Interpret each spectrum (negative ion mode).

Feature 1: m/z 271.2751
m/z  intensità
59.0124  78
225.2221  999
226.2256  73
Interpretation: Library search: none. Candidate ion formulas, none certain: C16H35N2O-, score 0.39. Observed at 1.6 min. CE 35.

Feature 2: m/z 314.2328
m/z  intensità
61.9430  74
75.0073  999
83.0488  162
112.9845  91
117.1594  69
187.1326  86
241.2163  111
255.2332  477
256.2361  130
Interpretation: Best ion formula, uncertain: C17H32NO4-. Observed at 1.8 min. CE 35.

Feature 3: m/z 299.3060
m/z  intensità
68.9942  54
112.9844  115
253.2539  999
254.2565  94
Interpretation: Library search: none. Candidate ion formulas, none certain: C18H39N2O-, score 0.16. Observed at 2.0 min. CE 35.

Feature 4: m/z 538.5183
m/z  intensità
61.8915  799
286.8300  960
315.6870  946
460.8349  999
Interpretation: Reads as inorganic or metal-containing ion. (p = 0.65). Observed at 9.5 min. CE 45.

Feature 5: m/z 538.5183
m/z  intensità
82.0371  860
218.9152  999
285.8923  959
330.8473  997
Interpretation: Reads as inorganic or metal-containing ion. (p = 0.65). Observed at 10.2 min. CE 45.

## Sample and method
Species: Homo sapiens
Mass spectrometer: Thermo LTQ XL
Preparation in this study: Tissue homogenized in 80% methanol, then dichloromethane/methanol (3:1) for lipids; dried extract. UPLC on C18 (50 x 2.1 mm, 1.7 um) with HRMS on Thermo LTQ XL, positive and negative modes.
Material: lung tissue
Sample: chromatography: Reversed phase; ACQUITY UPLC BEH C18 (50 x 2.1mm,1.7um)
Dataset: Tissue Lipidomic Profiling for Detection of Non-Small Cell Lung Cancer
Repository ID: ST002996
